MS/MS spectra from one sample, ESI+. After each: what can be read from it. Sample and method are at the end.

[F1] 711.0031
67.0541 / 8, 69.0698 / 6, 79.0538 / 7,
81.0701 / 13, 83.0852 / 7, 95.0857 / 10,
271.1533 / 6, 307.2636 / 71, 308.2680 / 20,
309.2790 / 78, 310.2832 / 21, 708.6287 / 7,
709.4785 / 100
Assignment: Fragments with one fitting formula: 95.0857 C7H11+, 83.0852 C6H11+, 81.0701 C6H9+, 79.0538 C6H7+, 69.0698 C5H9+, 67.0541 C5H7+. RT = 25.1 min

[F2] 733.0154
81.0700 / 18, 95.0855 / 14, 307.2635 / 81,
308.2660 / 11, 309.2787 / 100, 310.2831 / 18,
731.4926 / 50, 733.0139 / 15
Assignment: Fragments with one fitting formula: 95.0855 C7H11+, 81.0700 C6H9+. RT = 25.3 min

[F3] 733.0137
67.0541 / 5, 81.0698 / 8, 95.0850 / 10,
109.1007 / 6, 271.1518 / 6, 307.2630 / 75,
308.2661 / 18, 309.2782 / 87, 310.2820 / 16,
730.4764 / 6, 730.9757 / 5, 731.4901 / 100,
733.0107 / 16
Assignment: Fragments with one fitting formula: 109.1007 C8H13+, 95.0850 C7H11+, 81.0698 C6H9+. RT = 25.3 min

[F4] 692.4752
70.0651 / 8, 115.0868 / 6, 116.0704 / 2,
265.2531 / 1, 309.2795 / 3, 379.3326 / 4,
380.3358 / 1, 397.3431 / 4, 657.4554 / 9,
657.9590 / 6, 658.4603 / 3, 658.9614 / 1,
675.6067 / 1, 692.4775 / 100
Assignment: Fragments with one fitting formula: 116.0704 C5H10NO2+, 115.0868 C5H11N2O+, 70.0651 C4H8N+. RT = 26.1 min

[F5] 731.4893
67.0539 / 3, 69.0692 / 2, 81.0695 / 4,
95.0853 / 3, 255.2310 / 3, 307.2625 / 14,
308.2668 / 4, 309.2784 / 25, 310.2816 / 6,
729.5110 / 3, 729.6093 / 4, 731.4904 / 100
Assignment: Fragments with one fitting formula: 95.0853 C7H11+, 81.0695 C6H9+, 69.0692 C5H9+, 67.0539 C5H7+. RT = 25.3 min

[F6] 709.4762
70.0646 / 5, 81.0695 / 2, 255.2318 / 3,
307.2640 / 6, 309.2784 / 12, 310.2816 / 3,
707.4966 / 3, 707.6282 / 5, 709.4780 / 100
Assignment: Fragments with one fitting formula: 81.0695 C6H9+, 70.0646 C4H8N+. RT = 25.2 min

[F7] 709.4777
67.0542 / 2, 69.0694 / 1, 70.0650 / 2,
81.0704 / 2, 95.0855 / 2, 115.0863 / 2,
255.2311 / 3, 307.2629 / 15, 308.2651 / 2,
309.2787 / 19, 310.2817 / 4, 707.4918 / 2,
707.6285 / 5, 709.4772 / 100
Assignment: Fragments with one fitting formula: 115.0863 C5H11N2O+, 95.0855 C7H11+, 81.0704 C6H9+, 70.0650 C4H8N+, 69.0694 C5H9+, 67.0542 C5H7+. RT = 25.2 min

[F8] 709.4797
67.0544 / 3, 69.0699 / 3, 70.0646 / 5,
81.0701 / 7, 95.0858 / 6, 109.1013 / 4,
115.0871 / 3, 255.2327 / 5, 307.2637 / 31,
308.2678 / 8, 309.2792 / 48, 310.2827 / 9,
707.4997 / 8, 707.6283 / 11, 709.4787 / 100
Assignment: Fragments with one fitting formula: 115.0871 C5H11N2O+, 109.1013 C8H13+, 95.0858 C7H11+, 81.0701 C6H9+, 70.0646 C4H8N+, 69.0699 C5H9+, 67.0544 C5H7+. RT = 25.1 min

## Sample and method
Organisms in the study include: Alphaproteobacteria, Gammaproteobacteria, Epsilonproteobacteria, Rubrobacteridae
MS platform: maXis
This injection: extract: acetone extract of biomass; method: C18 reversed phase, positive ESI, maXis QToF; material: bacterial cells
Project: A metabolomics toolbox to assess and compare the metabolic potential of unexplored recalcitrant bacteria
